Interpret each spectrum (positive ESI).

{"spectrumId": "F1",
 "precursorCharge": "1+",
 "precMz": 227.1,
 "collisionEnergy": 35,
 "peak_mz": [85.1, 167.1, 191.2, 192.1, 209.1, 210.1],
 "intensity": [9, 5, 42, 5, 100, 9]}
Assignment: Tentative composition C12H19O4+. This spectrum alone may not be enough to confirm it. Elutes at 18.0 min.

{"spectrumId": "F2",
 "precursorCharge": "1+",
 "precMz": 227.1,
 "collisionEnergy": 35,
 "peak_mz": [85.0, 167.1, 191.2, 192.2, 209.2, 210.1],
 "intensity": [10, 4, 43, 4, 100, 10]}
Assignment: Tentative composition C12H19O4+. This spectrum alone may not be enough to confirm it. Elutes at 18.1 min.

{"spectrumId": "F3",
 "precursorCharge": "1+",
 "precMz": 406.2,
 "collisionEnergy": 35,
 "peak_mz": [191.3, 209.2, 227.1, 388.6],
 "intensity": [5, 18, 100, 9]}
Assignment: Tentative composition C18H32NO9+. This spectrum alone may not be enough to confirm it. Estimated probability 0.64. Elutes at 18.2 min.

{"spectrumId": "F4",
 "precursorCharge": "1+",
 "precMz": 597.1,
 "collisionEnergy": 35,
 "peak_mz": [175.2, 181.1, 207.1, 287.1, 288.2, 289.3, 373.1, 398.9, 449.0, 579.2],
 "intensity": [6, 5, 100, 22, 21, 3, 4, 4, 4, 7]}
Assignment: Tentative composition C30H26N2NaO10+. This spectrum alone may not be enough to confirm it. Estimated probability 0.56. Elutes at 20.3 min.

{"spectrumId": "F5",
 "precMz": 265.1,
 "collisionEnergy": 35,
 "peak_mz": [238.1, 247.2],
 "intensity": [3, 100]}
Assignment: Tentative composition C15H21O4+. This spectrum alone may not be enough to confirm it. Elutes at 26.5 min.

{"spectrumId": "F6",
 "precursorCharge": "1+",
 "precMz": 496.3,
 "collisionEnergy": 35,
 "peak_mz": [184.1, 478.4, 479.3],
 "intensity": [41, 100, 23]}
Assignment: Tentative composition C24H51NO7P+. This spectrum alone may not be enough to confirm it. The spectrum may be mixed. Elutes at 27.7 min.

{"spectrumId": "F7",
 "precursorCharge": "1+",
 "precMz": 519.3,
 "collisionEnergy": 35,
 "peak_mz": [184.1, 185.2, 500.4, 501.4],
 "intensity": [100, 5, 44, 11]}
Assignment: Tentative composition C30H47O7+. This spectrum alone may not be enough to confirm it. Estimated probability 0.78. The spectrum may be mixed. Elutes at 37.2 min.

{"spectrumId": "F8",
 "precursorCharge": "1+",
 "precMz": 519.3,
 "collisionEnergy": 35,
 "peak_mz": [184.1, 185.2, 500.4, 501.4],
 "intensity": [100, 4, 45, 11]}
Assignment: Tentative composition C30H47O7+. This spectrum alone may not be enough to confirm it. Estimated probability 0.71. Elutes at 37.3 min.

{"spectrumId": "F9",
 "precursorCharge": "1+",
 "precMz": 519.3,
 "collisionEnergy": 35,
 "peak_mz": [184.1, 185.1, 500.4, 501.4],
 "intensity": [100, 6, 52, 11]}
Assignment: Tentative composition C30H47O7+. This spectrum alone may not be enough to confirm it. Elutes at 37.3 min.

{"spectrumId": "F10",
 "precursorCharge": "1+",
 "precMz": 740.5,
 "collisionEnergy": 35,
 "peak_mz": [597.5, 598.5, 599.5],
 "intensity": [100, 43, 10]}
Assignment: Tentative composition C41H75NO8P+. This spectrum alone may not be enough to confirm it. Estimated probability 0.77. Elutes at 37.9 min.

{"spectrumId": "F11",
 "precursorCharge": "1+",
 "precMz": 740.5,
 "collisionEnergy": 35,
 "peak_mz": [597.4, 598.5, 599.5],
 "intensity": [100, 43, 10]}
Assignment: Tentative composition C41H75NO8P+. This spectrum alone may not be enough to confirm it. Estimated probability 0.77. Elutes at 38.7 min.

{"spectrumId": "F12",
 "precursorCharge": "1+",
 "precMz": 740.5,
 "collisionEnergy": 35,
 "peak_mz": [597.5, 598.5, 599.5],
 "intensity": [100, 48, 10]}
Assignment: Tentative composition C41H75NO8P+. This spectrum alone may not be enough to confirm it. Elutes at 39.0 min.

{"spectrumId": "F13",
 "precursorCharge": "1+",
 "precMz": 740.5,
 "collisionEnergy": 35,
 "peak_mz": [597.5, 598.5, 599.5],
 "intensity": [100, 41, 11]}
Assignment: Tentative composition C41H75NO8P+. This spectrum alone may not be enough to confirm it. Estimated probability 0.76. Elutes at 39.3 min.

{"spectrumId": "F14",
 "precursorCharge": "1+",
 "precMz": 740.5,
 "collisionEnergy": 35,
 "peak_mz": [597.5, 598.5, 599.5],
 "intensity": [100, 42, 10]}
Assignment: Tentative composition C41H75NO8P+. This spectrum alone may not be enough to confirm it. Elutes at 39.4 min.

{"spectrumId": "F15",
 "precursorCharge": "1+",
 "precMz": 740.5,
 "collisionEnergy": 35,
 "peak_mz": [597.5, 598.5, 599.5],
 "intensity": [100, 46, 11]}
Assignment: Tentative composition C41H75NO8P+. This spectrum alone may not be enough to confirm it. Elutes at 39.8 min.

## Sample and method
Study organism: Glycine max
MS platform: LTQ-FT (Thermo Fisher Scientific)
Sample metadata: tissue: green seed; cultivar: Kamogawashichiri; organism: Glycine max
Study: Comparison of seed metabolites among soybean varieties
